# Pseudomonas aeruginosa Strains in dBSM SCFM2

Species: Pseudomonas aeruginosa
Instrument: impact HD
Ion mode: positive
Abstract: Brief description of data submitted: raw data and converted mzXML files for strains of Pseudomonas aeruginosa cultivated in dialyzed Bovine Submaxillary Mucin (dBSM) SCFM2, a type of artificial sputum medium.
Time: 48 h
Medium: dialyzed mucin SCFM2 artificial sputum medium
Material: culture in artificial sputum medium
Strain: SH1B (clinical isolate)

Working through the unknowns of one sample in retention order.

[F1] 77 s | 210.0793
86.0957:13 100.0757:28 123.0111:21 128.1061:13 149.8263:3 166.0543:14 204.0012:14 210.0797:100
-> [M+H]+ of C7H15NO4S; best candidate, uncertain: 3[N-Morpholino]propane sulfonic acid, O=S(=O)(O)CCCN1CCOCC1. Confidence 0.57.
Peak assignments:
  86.0957: C5H12N+
  100.0757: C5H10NO+
  123.0111: C3H7O3S+ loss of C4H9NO
  128.1061: C7H14NO+ loss of H2O3S
  210.0797: C7H16NO4S+ (precursor)
Possible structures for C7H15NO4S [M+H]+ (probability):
  3[N-Morpholino]propane sulfonic acid, O=S(=O)(O)CCCN1CCOCC1 0.57
  other 0.43

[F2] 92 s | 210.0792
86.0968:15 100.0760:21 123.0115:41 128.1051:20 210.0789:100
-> [M+H]+ of C7H15NO4S, probably 3[N-Morpholino]propane sulfonic acid, O=S(=O)(O)CCCN1CCOCC1. Confidence 0.86.
Peak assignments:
  86.0968: C5H12N+
  100.0760: C5H10NO+ methylene-morpholinium
  123.0115: C3H7O3S+ loss of C4H9NO
  210.0789: C7H16NO4S+ (precursor)
Possible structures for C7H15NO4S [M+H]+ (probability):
  3[N-Morpholino]propane sulfonic acid, O=S(=O)(O)CCCN1CCOCC1 0.86
  3-(2-methylpropanoylamino)propane-1-sulfonic acid, CC(C)C(=O)NCCCS(=O)(=O)O 0.10
  other 0.04

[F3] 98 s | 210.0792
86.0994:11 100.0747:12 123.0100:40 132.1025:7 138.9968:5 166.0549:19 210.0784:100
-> [M+H]+ of C7H15NO4S, probably 3[N-Morpholino]propane sulfonic acid, O=S(=O)(O)CCCN1CCOCC1. Class: Oxazinanes. This scan alone may not settle the call. Confidence 0.81.
Peak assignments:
  100.0747: C5H10NO+ methylene-morpholinium
  123.0100: C3H7O3S+ loss of C4H9NO
  132.1025: C6H14NO2+ loss of CH2O2S
  210.0784: C7H16NO4S+ (precursor)
Possible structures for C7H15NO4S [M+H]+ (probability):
  3[N-Morpholino]propane sulfonic acid, O=S(=O)(O)CCCN1CCOCC1 0.81
  3-(2-methylpropanoylamino)propane-1-sulfonic acid, CC(C)C(=O)NCCCS(=O)(=O)O 0.09
  other 0.10

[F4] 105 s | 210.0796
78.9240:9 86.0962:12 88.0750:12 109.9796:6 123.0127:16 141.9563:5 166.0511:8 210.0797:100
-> [M+H]+ of C7H15NO4S; best candidate, uncertain: 3[N-Morpholino]propane sulfonic acid, O=S(=O)(O)CCCN1CCOCC1. Class: Oxazinanes. Confidence 0.62.
Peak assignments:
  86.0962: C5H12N+
  88.0750: C4H10NO+
  123.0127: C6H5NS+•
  210.0797: C7H16NO4S+ (precursor)
Possible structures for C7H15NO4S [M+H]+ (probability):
  3[N-Morpholino]propane sulfonic acid, O=S(=O)(O)CCCN1CCOCC1 0.62
  other 0.38

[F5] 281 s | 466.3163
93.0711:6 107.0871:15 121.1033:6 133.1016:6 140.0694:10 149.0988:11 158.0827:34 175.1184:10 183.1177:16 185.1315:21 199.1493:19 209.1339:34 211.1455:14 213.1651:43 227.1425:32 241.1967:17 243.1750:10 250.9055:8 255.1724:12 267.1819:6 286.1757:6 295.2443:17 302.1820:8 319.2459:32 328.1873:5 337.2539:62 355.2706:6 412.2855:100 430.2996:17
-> The ion is C26H44NO6+. This scan alone may not settle the call.

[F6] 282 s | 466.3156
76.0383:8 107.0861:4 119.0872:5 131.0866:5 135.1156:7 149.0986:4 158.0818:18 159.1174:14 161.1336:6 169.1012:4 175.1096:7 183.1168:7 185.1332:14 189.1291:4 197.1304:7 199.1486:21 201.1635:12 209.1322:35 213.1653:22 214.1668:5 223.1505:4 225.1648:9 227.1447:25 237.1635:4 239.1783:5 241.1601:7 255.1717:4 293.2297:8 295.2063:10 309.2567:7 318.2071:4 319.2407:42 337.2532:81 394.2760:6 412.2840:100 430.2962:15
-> [M+H]+ of C26H43NO6, probably glycocholic acid, CC(CCC(=O)NCC(=O)O)C1CCC2C3C(O)CC4CC(O)CCC4(C)C3CC(O)C12C. Confidence 0.70.
Peak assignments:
  76.0383: C2H6NO2+
  158.0818: C7H12NO3+ (*C(C)CCC(=O)NCC(=O)O)
  159.1174: C12H15+
  169.1012: C13H13+
  183.1168: C14H15+
  199.1486: C15H19+
  201.1635: C15H21+
  209.1322: C16H17+
  239.1783: C18H23+
  309.2567: C23H33+
  319.2407: C24H31+
  337.2532: C24H33O+
  412.2840: C26H38NO3+ loss of 3 H2O
  430.2962: C26H40NO4+ loss of 2 H2O
Possible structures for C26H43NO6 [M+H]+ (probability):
  glycocholic acid, CC(CCC(=O)NCC(=O)O)C1CCC2C3C(O)CC4CC(O)CCC4(C)C3CC(O)C12C 0.70
  CC(CCC(=O)NCC(=O)O)C1CCC2C3(O)CCC4CC(O)CCC4(C)C3CC(O)C12C 0.06
  other 0.24

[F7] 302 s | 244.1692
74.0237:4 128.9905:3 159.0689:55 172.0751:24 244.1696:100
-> The ion is C16H22NO+. This scan alone may not settle the call.

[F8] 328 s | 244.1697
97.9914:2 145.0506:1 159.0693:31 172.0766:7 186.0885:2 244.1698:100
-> The ion is C16H22NO+. This scan alone may not settle the call.

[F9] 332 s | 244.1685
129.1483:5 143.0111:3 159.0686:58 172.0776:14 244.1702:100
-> The ion is C16H22NO+. This scan alone may not settle the call.

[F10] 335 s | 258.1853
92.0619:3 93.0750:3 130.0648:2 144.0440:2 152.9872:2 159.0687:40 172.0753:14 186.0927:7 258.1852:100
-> Best ion formula, uncertain: C17H24NO+. This spectrum alone may not be enough to confirm it.

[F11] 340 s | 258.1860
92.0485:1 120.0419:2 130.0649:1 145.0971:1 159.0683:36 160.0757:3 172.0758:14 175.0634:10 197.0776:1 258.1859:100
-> [M+H]+ of C17H23NO; best candidate, uncertain: 2-n-octyl-4-hydroxyquinoline, CCCCCCCCc1cc(=O)c2ccccc2[nH]1. Confidence 0.62.
Peak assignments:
  92.0485: C6H6N+
  130.0649: C9H8N+
  159.0683: C10H9NO+•
  160.0757: C10H10NO+ loss of C7H14
  172.0758: C11H10NO+ loss of C6H14
  258.1859: C17H24NO+ (precursor)
Possible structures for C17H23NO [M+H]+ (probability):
  2-n-octyl-4-hydroxyquinoline, CCCCCCCCc1cc(=O)c2ccccc2[nH]1 0.62
  2-(6-methylheptyl)-1H-quinolin-4-one, CC(C)CCCCCc1cc(=O)c2ccccc2[nH]1 0.05
  2-(4-methylheptyl)-1H-quinolin-4-one, CCCC(C)CCCc1cc(=O)c2ccccc2[nH]1 0.04
  other 0.29

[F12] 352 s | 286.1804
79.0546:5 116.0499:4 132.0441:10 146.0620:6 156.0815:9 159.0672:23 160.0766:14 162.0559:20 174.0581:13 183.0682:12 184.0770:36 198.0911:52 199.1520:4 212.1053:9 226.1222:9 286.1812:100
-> Small ions: 116.0499 C8H6N+, 79.0546 C6H7+.

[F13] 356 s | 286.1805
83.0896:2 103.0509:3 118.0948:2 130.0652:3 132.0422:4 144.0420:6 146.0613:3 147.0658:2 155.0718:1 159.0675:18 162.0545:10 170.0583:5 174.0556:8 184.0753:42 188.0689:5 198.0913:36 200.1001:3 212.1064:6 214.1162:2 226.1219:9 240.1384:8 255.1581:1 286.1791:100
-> Precursor loses C2H6O to 240.1384. Ranked ion formulas (unconfirmed): C18H24NO2+ 0.78. If right, neutral C18H23NO2, [M+H]+. If C18H24NO2+: peaks explained: 240.1384 C16H18NO+, 226.1219 C15H16NO+, 212.1064 C14H14NO+, 198.0913 C13H12NO+, 184.0753 C12H10NO+, 174.0556 C10H8NO2+, 162.0545 C9H8NO2+, 130.0652 C9H8N+. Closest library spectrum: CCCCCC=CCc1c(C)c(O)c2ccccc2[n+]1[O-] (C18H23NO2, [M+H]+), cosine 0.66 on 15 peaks; too weak to name it.

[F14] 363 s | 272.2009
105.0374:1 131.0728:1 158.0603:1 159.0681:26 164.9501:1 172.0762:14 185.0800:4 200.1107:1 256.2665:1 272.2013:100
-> [M+H]+ of C18H25NO; best candidate, uncertain: 2-Nonylquinolin-4(1h)-One, CCCCCCCCCc1cc(=O)c2ccccc2[nH]1. Confidence 0.61.
Peak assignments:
  159.0681: C10H9NO+•
  172.0762: C11H10NO+
  272.2013: C18H26NO+ (precursor)
Possible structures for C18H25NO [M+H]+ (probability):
  2-Nonylquinolin-4(1h)-One, CCCCCCCCCc1cc(=O)c2ccccc2[nH]1 0.61
  3-methyl-2-octyl-1H-quinolin-4-one, CCCCCCCCc1[nH]c2ccccc2c(=O)c1C 0.04
  other 0.35

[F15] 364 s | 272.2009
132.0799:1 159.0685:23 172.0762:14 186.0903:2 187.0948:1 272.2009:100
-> [M+H]+ of C18H25NO; best candidate, uncertain: 2-Nonylquinolin-4(1h)-One, CCCCCCCCCc1cc(=O)c2ccccc2[nH]1. This scan alone may not settle the call. Confidence 0.61.
Peak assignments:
  159.0685: C10H9NO+•
  172.0762: C11H10NO+
  186.0903: C12H12NO+ loss of C6H14
  272.2009: C18H26NO+ (precursor)
Possible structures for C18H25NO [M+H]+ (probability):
  2-Nonylquinolin-4(1h)-One, CCCCCCCCCc1cc(=O)c2ccccc2[nH]1 0.61
  3-methyl-2-octyl-1H-quinolin-4-one, CCCCCCCCc1[nH]c2ccccc2c(=O)c1C 0.04
  other 0.35

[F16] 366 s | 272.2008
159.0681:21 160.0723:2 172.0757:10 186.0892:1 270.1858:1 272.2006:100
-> [M+H]+ of C18H25NO; best candidate, uncertain: 2-Nonylquinolin-4(1h)-One, CCCCCCCCCc1cc(=O)c2ccccc2[nH]1. Class: Quinolines and derivatives. Confidence 0.63.
Peak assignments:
  159.0681: C10H9NO+•
  172.0757: C11H10NO+
  272.2006: C18H26NO+ (precursor)
Possible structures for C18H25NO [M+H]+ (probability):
  2-Nonylquinolin-4(1h)-One, CCCCCCCCCc1cc(=O)c2ccccc2[nH]1 0.63
  3-methyl-2-octyl-1H-quinolin-4-one, CCCCCCCCc1[nH]c2ccccc2c(=O)c1C 0.04
  other 0.33
